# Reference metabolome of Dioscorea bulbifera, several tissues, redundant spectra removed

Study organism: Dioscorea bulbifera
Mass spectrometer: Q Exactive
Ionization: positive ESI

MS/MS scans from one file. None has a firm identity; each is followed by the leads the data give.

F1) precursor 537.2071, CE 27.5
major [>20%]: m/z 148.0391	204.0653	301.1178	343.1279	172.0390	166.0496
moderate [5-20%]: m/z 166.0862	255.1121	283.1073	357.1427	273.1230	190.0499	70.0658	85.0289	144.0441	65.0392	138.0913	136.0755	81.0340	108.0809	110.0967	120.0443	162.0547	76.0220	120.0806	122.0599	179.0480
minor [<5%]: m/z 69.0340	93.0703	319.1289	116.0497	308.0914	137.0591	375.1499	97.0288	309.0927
Precursor loses C6H12O6 to 357.1427. By mass alone: 138.0913 C8H12NO+, 136.0755 C8H10NO+, 122.0599 C7H8NO+, 120.0806 C8H10N+, 110.0967 C7H12N+, 108.0809 C7H10N+, 85.0289 C4H5O2+, 81.0340 C5H5O+, 70.0658 C4H8N+, 65.0392 C5H5+. Tentative formulas, best first: C25H33N2O11+, score 0.45. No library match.

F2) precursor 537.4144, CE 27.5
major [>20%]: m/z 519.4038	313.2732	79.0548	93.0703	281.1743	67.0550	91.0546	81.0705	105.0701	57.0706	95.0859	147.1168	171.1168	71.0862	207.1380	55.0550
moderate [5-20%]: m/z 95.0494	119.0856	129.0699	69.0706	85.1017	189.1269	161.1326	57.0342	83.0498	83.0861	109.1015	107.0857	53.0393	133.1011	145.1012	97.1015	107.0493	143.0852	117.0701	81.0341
Ion formula probably C32H57O6+.
Annotated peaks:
  m/z 53.0393 C4H5+
  m/z 55.0550 C4H7+
  m/z 57.0342 C3H5O+
  m/z 57.0706 C4H9+
  m/z 67.0550 C5H7+
  m/z 69.0706 C5H9+
  m/z 71.0862 C5H11+
  m/z 79.0548 C6H7+
  m/z 81.0341 C5H5O+
  m/z 81.0705 C6H9+
  m/z 83.0498 C5H7O+
  m/z 83.0861 C6H11+
  m/z 85.1017 C6H13+
  m/z 91.0546 C7H7+
  m/z 93.0703 C7H9+
  m/z 95.0494 C6H7O+
  m/z 95.0859 C7H11+
  m/z 97.1015 C7H13+
  m/z 105.0701 C8H9+
  m/z 107.0493 C7H7O+
  m/z 107.0857 C8H11+
  m/z 109.1015 C8H13+
  m/z 117.0701 C9H9+
  m/z 119.0856 C9H11+
  m/z 129.0699 C10H9+
  m/z 133.1011 C10H13+
  m/z 143.0852 C11H11+
  m/z 145.1012 C11H13+
  m/z 147.1168 C11H15+
  m/z 161.1326 C12H17+
  m/z 171.1168 C13H15+
  m/z 189.1269 C13H17O+
  m/z 207.1380 C13H19O2+
  m/z 281.1743 C16H25O4+
  m/z 313.2732 C19H37O3+
  m/z 519.4038 C32H55O5+ (H2O lost)

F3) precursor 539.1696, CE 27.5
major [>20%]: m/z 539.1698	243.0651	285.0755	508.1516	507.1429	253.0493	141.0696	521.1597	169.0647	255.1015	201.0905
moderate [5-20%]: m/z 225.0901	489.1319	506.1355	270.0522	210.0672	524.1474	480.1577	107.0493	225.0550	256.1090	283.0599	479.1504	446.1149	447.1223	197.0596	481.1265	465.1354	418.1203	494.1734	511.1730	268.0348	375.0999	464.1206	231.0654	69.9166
Ion formula probably C32H27O8+.
Annotated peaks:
  m/z 107.0493 C7H7O+
  m/z 141.0696 C11H9+
  m/z 169.0647 C12H9O+
  m/z 197.0596 C13H9O2+
  m/z 201.0905 C13H13O2+
  m/z 210.0672 C14H10O2+•
  m/z 225.0550 C14H9O3+
  m/z 225.0901 C15H13O2+
  m/z 231.0654 C13H11O4+
  m/z 243.0651 C14H11O4+
  m/z 253.0493 C15H9O4+
  m/z 255.1015 C16H15O3+
  m/z 256.1090 C16H16O3+•
  m/z 270.0522 C15H10O5+•
  m/z 283.0599 C16H11O5+
  m/z 285.0755 C16H13O5+
  m/z 375.0999 C26H15O3+ (C6H12O5 lost)
  m/z 418.1203 C28H18O4+•
  m/z 446.1149 C29H18O5+•
  m/z 447.1223 C29H19O5+ (C3H8O3 lost)
  m/z 479.1504 C30H23O6+ (C2H4O2 lost)
  m/z 480.1577 C30H24O6+•
  m/z 481.1265 C29H21O7+ (C3H6O lost)
  m/z 489.1319 C31H21O6+ (CH6O2 lost)
  m/z 494.1734 C31H26O6+•
  m/z 506.1355 C31H22O7+•
  m/z 507.1429 C31H23O7+ (CH4O lost)
  m/z 508.1516 C31H24O7+•
  m/z 511.1730 C31H27O7+ (CO lost)
  m/z 521.1597 C32H25O7+ (H2O lost)
  m/z 524.1474 C31H24O8+•
  m/z 539.1698 C32H27O8+ precursor

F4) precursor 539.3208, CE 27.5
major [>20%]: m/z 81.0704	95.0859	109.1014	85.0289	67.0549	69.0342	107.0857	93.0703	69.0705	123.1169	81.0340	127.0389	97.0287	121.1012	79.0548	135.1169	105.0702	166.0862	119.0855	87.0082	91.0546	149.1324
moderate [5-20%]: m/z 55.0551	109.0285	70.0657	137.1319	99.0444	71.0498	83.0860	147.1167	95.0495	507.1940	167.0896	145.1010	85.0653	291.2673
By mass alone: 149.1324 C11H17+, 147.1167 C11H15+, 145.1010 C11H13+, 137.1319 C10H17+, 135.1169 C10H15+, 127.0389 C6H7O3+, 123.1169 C9H15+, 121.1012 C9H13+, 119.0855 C9H11+, 109.1014 C8H13+, 109.0285 C6H5O2+, 107.0857 C8H11+, 105.0702 C8H9+, 99.0444 C5H7O2+, 97.0287 C5H5O2+, 95.0859 C7H11+, 95.0495 C6H7O+, 93.0703 C7H9+, 91.0546 C7H7+, 87.0082 C3H3O3+, 85.0653 C5H9O+, 85.0289 C4H5O2+, 83.0860 C6H11+, 81.0704 C6H9+, 81.0340 C5H5O+, 79.0548 C6H7+, 71.0498 C4H7O+, 70.0657 C4H8N+, 69.0705 C5H9+. Commonly read as 91.0546 (benzyl or tropylium), 70.0657 (proline immonium), though other structures fit. No formula scored well. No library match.

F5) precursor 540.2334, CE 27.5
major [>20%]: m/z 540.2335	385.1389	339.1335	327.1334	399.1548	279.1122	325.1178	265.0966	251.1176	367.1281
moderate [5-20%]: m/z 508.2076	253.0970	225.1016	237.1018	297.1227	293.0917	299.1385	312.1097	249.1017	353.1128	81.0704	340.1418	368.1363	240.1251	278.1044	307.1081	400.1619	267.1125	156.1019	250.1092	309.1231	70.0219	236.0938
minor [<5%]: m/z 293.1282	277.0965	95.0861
Precursor loses CH4O to 508.2076. By mass alone: 156.1019 C8H14NO2+, 95.0861 C7H11+, 81.0704 C6H9+. Tentative formulas, best first: C28H34N3O8+, score 0.26. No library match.

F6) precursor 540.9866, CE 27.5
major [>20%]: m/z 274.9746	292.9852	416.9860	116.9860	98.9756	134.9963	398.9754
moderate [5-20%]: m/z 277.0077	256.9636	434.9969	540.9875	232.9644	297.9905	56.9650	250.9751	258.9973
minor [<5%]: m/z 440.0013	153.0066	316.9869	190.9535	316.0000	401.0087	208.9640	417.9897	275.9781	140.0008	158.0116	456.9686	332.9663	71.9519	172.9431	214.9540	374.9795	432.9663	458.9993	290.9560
Likely inorganic or metal-containing ion.

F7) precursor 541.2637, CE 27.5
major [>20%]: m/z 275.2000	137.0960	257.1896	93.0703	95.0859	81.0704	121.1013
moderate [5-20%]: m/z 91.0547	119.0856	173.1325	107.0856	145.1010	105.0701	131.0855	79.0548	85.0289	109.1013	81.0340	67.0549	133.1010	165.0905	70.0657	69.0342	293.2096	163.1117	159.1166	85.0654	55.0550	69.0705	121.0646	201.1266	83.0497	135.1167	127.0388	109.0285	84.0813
By mass alone: 173.1325 C13H17+, 163.1117 C11H15O+, 159.1166 C12H15+, 145.1010 C11H13+, 137.0960 C9H13O+, 135.1167 C10H15+, 133.1010 C10H13+, 131.0855 C10H11+, 127.0388 C6H7O3+, 121.1013 C9H13+, 121.0646 C8H9O+, 119.0856 C9H11+, 109.1013 C8H13+, 109.0285 C6H5O2+, 107.0856 C8H11+, 105.0701 C8H9+, 95.0859 C7H11+, 93.0703 C7H9+, 91.0547 C7H7+, 85.0654 C5H9O+, 85.0289 C4H5O2+, 84.0813 C5H10N+, 83.0497 C5H7O+, 81.0704 C6H9+, 81.0340 C5H5O+, 79.0548 C6H7+, 70.0657 C4H8N+. Commonly read as 91.0547 (benzyl or tropylium), though other structures fit. No formula scored well. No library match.

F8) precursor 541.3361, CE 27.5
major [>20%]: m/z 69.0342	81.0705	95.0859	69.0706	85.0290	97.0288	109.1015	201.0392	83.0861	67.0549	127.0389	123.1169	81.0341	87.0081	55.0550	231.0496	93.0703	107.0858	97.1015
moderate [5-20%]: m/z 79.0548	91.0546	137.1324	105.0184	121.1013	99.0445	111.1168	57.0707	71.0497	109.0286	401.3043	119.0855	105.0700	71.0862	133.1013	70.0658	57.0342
By mass alone: 137.1324 C10H17+, 133.1013 C10H13+, 127.0389 C6H7O3+, 123.1169 C9H15+, 121.1013 C9H13+, 119.0855 C9H11+, 111.1168 C8H15+, 109.1015 C8H13+, 109.0286 C6H5O2+, 107.0858 C8H11+, 105.0700 C8H9+, 105.0184 C3H5O4+, 99.0445 C5H7O2+, 97.1015 C7H13+, 97.0288 C5H5O2+, 95.0859 C7H11+, 93.0703 C7H9+, 91.0546 C7H7+, 87.0081 C3H3O3+, 85.0290 C4H5O2+, 83.0861 C6H11+, 81.0705 C6H9+, 81.0341 C5H5O+, 79.0548 C6H7+, 71.0862 C5H11+, 71.0497 C4H7O+. Commonly read as 91.0546 (benzyl or tropylium), though other structures fit. No formula scored well. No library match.

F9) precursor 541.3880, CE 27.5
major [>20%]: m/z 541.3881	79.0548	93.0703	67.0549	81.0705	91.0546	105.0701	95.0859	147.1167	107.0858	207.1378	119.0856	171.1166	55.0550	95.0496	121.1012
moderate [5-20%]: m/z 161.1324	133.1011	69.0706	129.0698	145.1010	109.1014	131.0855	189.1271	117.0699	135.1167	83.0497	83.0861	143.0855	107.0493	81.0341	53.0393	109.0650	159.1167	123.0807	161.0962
Ion formula probably C34H53O5+.
Annotated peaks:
  m/z 53.0393 C4H5+
  m/z 55.0550 C4H7+
  m/z 67.0549 C5H7+
  m/z 69.0706 C5H9+
  m/z 79.0548 C6H7+
  m/z 81.0341 C5H5O+
  m/z 81.0705 C6H9+
  m/z 83.0497 C5H7O+
  m/z 83.0861 C6H11+
  m/z 91.0546 C7H7+
  m/z 93.0703 C7H9+
  m/z 95.0496 C6H7O+
  m/z 95.0859 C7H11+
  m/z 105.0701 C8H9+
  m/z 107.0493 C7H7O+
  m/z 107.0858 C8H11+
  m/z 109.0650 C7H9O+
  m/z 109.1014 C8H13+
  m/z 117.0699 C9H9+
  m/z 119.0856 C9H11+
  m/z 121.1012 C9H13+
  m/z 123.0807 C8H11O+
  m/z 129.0698 C10H9+
  m/z 131.0855 C10H11+
  m/z 133.1011 C10H13+
  m/z 135.1167 C10H15+
  m/z 143.0855 C11H11+
  m/z 145.1010 C11H13+
  m/z 147.1167 C11H15+
  m/z 159.1167 C12H15+
  m/z 161.0962 C11H13O+
  m/z 161.1324 C12H17+
  m/z 171.1166 C13H15+
  m/z 189.1271 C13H17O+
  m/z 207.1378 C13H19O2+
  m/z 541.3881 C34H53O5+ precursor

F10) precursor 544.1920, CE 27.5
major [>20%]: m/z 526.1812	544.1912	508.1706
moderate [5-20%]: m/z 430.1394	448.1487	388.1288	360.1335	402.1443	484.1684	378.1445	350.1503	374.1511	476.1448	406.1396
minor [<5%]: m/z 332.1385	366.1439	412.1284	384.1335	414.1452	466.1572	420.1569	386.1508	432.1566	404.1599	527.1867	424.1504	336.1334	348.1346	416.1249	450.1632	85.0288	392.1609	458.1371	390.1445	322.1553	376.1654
Precursor loses H2O to 526.1812, 2 H2O to 508.1706. Tentative formulas, best first: C26H30N3O10+, score 0.59. Top candidate: [M+H]+ of C26H29N3O10. Assuming C26H30N3O10+: fragments: 526.1812 C26H28N3O9+, 508.1706 C26H26N3O8+, 476.1448 C25H22N3O7+, 448.1487 C24H22N3O6+, 430.1394 C24H20N3O5+, 414.1452 C24H20N3O4+, 412.1284 C24H18N3O4+, 406.1396 C22H20N3O5+, 402.1443 C23H20N3O4+, 384.1335 C23H18N3O3+, 378.1445 C21H20N3O4+, 366.1439 C20H20N3O4+, 360.1335 C21H18N3O3+, 350.1503 C20H20N3O3+, 332.1385 C20H18N3O2+. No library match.

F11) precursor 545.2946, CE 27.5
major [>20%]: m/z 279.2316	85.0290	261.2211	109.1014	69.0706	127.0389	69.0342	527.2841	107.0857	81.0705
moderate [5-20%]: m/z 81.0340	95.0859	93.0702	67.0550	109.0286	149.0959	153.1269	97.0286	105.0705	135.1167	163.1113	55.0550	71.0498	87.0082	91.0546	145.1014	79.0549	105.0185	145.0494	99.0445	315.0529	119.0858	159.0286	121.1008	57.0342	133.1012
Ion formula probably C27H45O11+.
Annotated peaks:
  m/z 55.0550 C4H7+
  m/z 57.0342 C3H5O+
  m/z 67.0550 C5H7+
  m/z 69.0342 C4H5O+
  m/z 69.0706 C5H9+
  m/z 71.0498 C4H7O+
  m/z 79.0549 C6H7+
  m/z 81.0340 C5H5O+
  m/z 81.0705 C6H9+
  m/z 85.0290 C4H5O2+
  m/z 87.0082 C3H3O3+
  m/z 91.0546 C7H7+
  m/z 93.0702 C7H9+
  m/z 95.0859 C7H11+
  m/z 97.0286 C5H5O2+
  m/z 99.0445 C5H7O2+
  m/z 105.0185 C3H5O4+
  m/z 105.0705 C8H9+
  m/z 107.0857 C8H11+
  m/z 109.0286 C6H5O2+
  m/z 109.1014 C8H13+
  m/z 119.0858 C9H11+
  m/z 121.1008 C9H13+
  m/z 127.0389 C6H7O3+
  m/z 133.1012 C10H13+
  m/z 135.1167 C10H15+
  m/z 145.0494 C6H9O4+
  m/z 145.1014 C11H13+
  m/z 149.0959 C10H13O+
  m/z 153.1269 C10H17O+
  m/z 159.0286 C6H7O5+
  m/z 163.1113 C11H15O+
  m/z 261.2211 C18H29O+
  m/z 279.2316 C18H31O2+
  m/z 527.2841 C27H43O10+ (H2O lost)

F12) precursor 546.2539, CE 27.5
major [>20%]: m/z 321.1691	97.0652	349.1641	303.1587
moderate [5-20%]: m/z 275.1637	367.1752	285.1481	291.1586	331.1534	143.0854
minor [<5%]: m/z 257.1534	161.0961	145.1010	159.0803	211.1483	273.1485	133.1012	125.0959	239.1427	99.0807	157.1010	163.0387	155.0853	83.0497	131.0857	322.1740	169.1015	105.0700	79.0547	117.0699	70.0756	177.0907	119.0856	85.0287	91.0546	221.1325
Likely formula C25H36O12 ([M+NH4]+, ion C25H40NO12+).
Annotated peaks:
  m/z 97.0652 C6H9O+
  m/z 143.0854 C11H11+
  m/z 161.0961 C11H13O+
  m/z 257.1534 C17H21O2+
  m/z 275.1637 C17H23O3+
  m/z 285.1481 C18H21O3+
  m/z 291.1586 C17H23O4+
  m/z 303.1587 C18H23O4+
  m/z 321.1691 C18H25O5+
  m/z 349.1641 C19H25O6+ (C6H15NO6 lost)
  m/z 367.1752 C19H27O7+ (C6H13NO5 lost)

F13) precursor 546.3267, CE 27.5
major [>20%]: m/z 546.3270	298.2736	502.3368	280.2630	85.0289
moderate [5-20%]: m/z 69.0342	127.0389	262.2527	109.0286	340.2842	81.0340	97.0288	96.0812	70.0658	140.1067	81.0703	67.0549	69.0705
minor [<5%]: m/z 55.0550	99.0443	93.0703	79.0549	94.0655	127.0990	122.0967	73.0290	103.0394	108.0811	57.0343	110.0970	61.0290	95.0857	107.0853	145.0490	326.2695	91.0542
Likely formula C27H47NO10 ([M+H]+, ion C27H48NO10+).
Annotated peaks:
  m/z 55.0550 C4H7+
  m/z 67.0549 C5H7+
  m/z 69.0342 C4H5O+
  m/z 69.0705 C5H9+
  m/z 70.0658 C4H8N+
  m/z 73.0290 C3H5O2+
  m/z 79.0549 C6H7+
  m/z 81.0340 C5H5O+
  m/z 81.0703 C6H9+
  m/z 85.0289 C4H5O2+
  m/z 93.0703 C7H9+
  m/z 94.0655 C6H8N+
  m/z 96.0812 C6H10N+
  m/z 97.0288 C5H5O2+
  m/z 99.0443 C5H7O2+
  m/z 109.0286 C6H5O2+
  m/z 122.0967 C8H12N+
  m/z 127.0389 C6H7O3+
  m/z 140.1067 C8H14NO+
  m/z 262.2527 C18H32N+
  m/z 280.2630 C18H34NO+
  m/z 298.2736 C18H36NO2+
  m/z 340.2842 C20H38NO3+
  m/z 502.3368 C26H48NO8+ (CO2 lost)
  m/z 546.3270 C27H48NO10+ precursor

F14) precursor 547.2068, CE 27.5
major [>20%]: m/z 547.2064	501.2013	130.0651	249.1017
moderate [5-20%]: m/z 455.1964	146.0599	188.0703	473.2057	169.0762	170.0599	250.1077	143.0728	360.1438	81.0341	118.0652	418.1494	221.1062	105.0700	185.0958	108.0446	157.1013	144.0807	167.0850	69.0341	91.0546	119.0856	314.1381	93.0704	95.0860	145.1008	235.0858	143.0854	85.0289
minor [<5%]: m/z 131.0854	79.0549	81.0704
Ion formula probably C30H31N2O8+.
Annotated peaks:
  m/z 69.0341 C4H5O+
  m/z 79.0549 C6H7+
  m/z 81.0341 C5H5O+
  m/z 81.0704 C6H9+
  m/z 85.0289 C4H5O2+
  m/z 91.0546 C7H7+
  m/z 93.0704 C7H9+
  m/z 95.0860 C7H11+
  m/z 105.0700 C8H9+
  m/z 108.0446 C6H6NO+
  m/z 118.0652 C8H8N+
  m/z 119.0856 C9H11+
  m/z 130.0651 C9H8N+
  m/z 131.0854 C10H11+
  m/z 143.0854 C11H11+
  m/z 144.0807 C10H10N+
  m/z 145.1008 C11H13+
  m/z 146.0599 C9H8NO+
  m/z 157.1013 C12H13+
  m/z 167.0850 C13H11+
  m/z 169.0762 C11H9N2+
  m/z 170.0599 C11H8NO+
  m/z 185.0958 C13H13O+
  m/z 188.0703 C11H10NO2+
  m/z 221.1062 C15H13N2+
  m/z 235.0858 C15H11N2O+
  m/z 249.1017 C16H13N2O+
  m/z 314.1381 C18H20NO4+
  m/z 360.1438 C19H22NO6+ (C11H9NO2 lost)
  m/z 418.1494 C21H24NO8+ (C9H7N lost)
  m/z 455.1964 C28H27N2O4+ (C2H4O4 lost)
  m/z 473.2057 C28H29N2O5+ (C2H2O3 lost)
  m/z 501.2013 C29H29N2O6+ (CH2O2 lost)
  m/z 547.2064 C30H31N2O8+ precursor

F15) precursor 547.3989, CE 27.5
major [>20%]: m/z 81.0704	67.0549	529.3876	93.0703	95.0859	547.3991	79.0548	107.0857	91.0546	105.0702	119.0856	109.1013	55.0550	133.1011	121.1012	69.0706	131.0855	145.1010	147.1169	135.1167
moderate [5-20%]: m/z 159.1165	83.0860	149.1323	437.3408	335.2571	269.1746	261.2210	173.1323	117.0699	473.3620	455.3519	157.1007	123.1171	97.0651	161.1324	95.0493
Ion formula probably C33H55O6+.
Annotated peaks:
  m/z 55.0550 C4H7+
  m/z 67.0549 C5H7+
  m/z 69.0706 C5H9+
  m/z 79.0548 C6H7+
  m/z 81.0704 C6H9+
  m/z 83.0860 C6H11+
  m/z 91.0546 C7H7+
  m/z 93.0703 C7H9+
  m/z 95.0493 C6H7O+
  m/z 95.0859 C7H11+
  m/z 97.0651 C6H9O+
  m/z 105.0702 C8H9+
  m/z 107.0857 C8H11+
  m/z 109.1013 C8H13+
  m/z 117.0699 C9H9+
  m/z 119.0856 C9H11+
  m/z 121.1012 C9H13+
  m/z 123.1171 C9H15+
  m/z 131.0855 C10H11+
  m/z 133.1011 C10H13+
  m/z 135.1167 C10H15+
  m/z 145.1010 C11H13+
  m/z 147.1169 C11H15+
  m/z 149.1323 C11H17+
  m/z 157.1007 C12H13+
  m/z 159.1165 C12H15+
  m/z 161.1324 C12H17+
  m/z 173.1323 C13H17+
  m/z 261.2210 C18H29O+
  m/z 269.1746 C15H25O4+
  m/z 335.2571 C21H35O3+
  m/z 437.3408 C30H45O2+ (C3H10O4 lost)
  m/z 455.3519 C30H47O3+ (C3H8O3 lost)
  m/z 473.3620 C30H49O4+ (C3H6O2 lost)
  m/z 529.3876 C33H53O5+ (H2O lost)
  m/z 547.3991 C33H55O6+ precursor
